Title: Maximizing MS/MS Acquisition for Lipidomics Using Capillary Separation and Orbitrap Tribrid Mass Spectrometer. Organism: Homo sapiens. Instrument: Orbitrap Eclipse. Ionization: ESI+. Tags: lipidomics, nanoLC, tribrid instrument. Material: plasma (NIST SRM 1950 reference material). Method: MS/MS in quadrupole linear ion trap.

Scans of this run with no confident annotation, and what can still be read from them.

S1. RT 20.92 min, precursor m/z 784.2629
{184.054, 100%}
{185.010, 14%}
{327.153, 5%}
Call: Best ion formula, uncertain: C33H47NNaO19+. Another ion of the same compound would help confirm this.

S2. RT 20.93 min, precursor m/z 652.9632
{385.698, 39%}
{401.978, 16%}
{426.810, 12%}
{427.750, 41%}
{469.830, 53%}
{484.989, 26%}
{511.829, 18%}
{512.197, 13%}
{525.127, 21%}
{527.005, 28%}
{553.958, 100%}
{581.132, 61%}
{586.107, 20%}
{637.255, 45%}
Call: Reads as inorganic or metal-containing ion.

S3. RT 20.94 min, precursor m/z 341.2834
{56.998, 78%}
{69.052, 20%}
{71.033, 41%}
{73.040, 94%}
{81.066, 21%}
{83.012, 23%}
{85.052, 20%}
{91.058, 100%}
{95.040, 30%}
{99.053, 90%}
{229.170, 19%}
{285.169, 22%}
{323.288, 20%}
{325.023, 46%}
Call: No confident formula. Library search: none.

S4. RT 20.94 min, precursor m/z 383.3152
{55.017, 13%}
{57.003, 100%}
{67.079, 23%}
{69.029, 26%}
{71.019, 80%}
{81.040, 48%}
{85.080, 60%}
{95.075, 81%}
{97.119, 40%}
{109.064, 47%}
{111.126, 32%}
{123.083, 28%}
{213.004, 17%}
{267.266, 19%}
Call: Best ion formula, uncertain: C23H43O4+. A better scan would help confirm this. Some main peaks are unassigned, so the spectrum may be mixed.

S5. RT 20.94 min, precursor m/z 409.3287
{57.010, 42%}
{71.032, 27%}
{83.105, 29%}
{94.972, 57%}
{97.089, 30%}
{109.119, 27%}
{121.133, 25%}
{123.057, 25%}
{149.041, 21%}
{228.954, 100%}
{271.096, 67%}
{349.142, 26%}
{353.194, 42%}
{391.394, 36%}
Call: No confident formula. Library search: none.

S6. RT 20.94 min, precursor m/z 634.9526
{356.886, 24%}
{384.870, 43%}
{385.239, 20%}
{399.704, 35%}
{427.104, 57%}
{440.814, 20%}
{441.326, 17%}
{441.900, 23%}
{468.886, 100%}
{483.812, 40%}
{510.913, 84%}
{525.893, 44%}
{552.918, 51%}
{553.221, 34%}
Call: Reads as inorganic or metal-containing ion.

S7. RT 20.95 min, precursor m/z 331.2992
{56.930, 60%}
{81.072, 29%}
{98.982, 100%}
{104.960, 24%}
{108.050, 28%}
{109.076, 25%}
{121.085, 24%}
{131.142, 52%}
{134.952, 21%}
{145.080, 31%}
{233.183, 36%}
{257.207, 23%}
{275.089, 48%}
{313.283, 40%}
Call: No confident formula. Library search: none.

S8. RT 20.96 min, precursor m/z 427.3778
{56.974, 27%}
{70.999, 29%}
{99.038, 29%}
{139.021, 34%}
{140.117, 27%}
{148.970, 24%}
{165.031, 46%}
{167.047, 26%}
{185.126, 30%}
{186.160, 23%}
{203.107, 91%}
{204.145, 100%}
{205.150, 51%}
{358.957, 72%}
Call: The ion is C26H51O4+. A better scan would help confirm this. Some main peaks are unassigned, so the spectrum may be mixed.

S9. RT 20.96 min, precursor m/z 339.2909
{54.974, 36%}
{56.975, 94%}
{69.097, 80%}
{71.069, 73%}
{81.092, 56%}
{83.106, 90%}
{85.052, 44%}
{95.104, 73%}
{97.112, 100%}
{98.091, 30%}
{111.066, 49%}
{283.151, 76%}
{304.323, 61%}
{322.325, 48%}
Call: No confident formula. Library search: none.

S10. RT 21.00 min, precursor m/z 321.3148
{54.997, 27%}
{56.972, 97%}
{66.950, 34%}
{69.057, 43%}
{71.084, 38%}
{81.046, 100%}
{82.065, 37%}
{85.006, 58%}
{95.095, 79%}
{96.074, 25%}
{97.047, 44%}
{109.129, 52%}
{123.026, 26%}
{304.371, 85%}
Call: No confident formula. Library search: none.

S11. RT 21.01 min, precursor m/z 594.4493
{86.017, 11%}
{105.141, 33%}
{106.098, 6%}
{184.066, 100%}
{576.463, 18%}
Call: The ion is C31H65NO7P+. A better scan would help confirm this.

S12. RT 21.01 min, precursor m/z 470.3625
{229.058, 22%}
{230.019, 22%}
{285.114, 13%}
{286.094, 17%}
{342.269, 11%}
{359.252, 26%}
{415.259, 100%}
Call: The ion is C30H48NO3+. A better scan would help confirm this. Some main peaks are unassigned, so the spectrum may be mixed.

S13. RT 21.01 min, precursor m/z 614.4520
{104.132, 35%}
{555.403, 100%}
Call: The ion is C32H66NNaO6P+. A better scan would help confirm this.

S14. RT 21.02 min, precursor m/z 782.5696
{86.019, 4%}
{184.051, 100%}
{184.935, 15%}
{441.336, 7%} [C29H45O3+]
{464.465, 5%}
Call: Likely the lipid PC 36:4 (C44H80NO8P, [M+H]+).

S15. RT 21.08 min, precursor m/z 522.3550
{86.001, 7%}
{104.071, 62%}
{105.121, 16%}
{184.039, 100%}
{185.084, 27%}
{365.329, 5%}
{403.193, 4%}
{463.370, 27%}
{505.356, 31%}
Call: Best ion formula, uncertain: C26H53NO7P+. A better scan would help confirm this.

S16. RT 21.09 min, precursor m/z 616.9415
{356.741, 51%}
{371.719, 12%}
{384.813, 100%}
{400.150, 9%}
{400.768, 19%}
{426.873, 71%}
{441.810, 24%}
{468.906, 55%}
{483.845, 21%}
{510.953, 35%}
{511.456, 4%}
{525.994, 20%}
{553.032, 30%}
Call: Reads as inorganic or metal-containing ion.

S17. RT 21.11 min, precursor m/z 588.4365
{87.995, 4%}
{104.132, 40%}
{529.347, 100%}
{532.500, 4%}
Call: The ion is C30H64NNaO6P+. Another ion of the same compound would help confirm this.

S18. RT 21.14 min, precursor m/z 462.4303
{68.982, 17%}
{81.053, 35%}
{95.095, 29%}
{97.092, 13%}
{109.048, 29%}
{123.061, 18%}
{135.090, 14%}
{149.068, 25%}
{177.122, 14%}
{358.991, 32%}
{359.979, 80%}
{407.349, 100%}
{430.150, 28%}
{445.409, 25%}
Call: Best ion formula, uncertain: C30H56NO2+. A better scan would help confirm this. Some main peaks are unassigned, so the spectrum may be mixed.

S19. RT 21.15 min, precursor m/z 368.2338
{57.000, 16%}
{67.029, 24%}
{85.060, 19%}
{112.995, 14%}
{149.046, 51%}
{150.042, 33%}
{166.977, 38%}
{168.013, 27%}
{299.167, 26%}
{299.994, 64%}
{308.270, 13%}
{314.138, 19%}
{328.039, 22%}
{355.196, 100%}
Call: Reads as siloxane background ion. A better scan would help confirm this.

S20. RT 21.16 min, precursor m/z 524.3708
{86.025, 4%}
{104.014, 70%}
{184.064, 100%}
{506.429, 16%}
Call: Best ion formula, uncertain: C26H55NO7P+. A better scan would help confirm this.

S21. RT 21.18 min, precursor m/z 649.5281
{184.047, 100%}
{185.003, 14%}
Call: Best ion formula, uncertain: C35H74N2O6P+.

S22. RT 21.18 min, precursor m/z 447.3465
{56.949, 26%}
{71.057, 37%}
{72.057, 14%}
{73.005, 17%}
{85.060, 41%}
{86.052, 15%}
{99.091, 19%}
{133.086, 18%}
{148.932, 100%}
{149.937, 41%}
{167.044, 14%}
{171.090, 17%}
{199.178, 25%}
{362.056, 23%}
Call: Best ion formula, uncertain: C28H47O4+. Some main peaks are unassigned, so the spectrum may be mixed.

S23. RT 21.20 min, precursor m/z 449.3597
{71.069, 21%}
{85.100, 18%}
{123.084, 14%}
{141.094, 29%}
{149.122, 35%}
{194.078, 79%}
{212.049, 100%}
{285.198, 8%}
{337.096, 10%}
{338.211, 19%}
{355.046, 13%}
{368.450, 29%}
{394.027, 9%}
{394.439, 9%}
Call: Best ion formula, uncertain: C26H50NaO4+. Another ion of the same compound would help confirm this. Some main peaks are unassigned, so the spectrum may be mixed.

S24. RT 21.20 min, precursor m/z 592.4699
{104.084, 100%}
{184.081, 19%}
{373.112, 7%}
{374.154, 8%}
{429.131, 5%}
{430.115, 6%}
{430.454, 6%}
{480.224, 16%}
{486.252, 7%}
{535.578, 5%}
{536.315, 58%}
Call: The ion is C32H67NO6P+. A better scan would help confirm this.

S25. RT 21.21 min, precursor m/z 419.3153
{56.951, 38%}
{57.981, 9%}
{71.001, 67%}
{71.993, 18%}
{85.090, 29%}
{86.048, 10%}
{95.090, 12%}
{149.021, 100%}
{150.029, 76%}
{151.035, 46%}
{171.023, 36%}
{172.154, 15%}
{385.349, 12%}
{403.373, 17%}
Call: Best ion formula, uncertain: C26H43O4+. A better scan would help confirm this. Some main peaks are unassigned, so the spectrum may be mixed.

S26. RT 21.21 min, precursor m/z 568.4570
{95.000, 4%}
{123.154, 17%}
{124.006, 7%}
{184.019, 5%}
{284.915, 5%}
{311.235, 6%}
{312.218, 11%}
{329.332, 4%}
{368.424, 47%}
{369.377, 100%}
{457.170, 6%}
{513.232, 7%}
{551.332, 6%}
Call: Best ion formula, uncertain: C33H62NO6+. A better scan would help confirm this. Some main peaks are unassigned, so the spectrum may be mixed.

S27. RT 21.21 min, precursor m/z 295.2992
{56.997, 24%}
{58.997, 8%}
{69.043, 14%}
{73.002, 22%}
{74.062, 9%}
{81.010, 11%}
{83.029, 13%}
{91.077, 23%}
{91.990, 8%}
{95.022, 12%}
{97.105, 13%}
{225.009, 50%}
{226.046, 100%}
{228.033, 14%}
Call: Best ion formula, uncertain: C20H39O+. A better scan would help confirm this. Some main peaks are unassigned, so the spectrum may be mixed.

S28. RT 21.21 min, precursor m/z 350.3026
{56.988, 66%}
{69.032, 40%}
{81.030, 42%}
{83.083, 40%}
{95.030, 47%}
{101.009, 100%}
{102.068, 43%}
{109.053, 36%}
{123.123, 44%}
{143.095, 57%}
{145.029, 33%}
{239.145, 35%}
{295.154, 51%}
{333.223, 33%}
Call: The ion is C20H41NNaO2+. Another ion of the same compound would help confirm this. Some main peaks are unassigned, so the spectrum may be mixed.

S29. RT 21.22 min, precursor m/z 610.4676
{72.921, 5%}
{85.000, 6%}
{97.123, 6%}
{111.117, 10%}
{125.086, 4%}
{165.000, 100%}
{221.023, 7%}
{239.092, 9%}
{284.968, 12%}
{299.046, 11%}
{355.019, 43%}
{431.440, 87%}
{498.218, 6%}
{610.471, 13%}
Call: Best ion formula, uncertain: C35H64NO7+. A better scan would help confirm this. Some main peaks are unassigned, so the spectrum may be mixed.
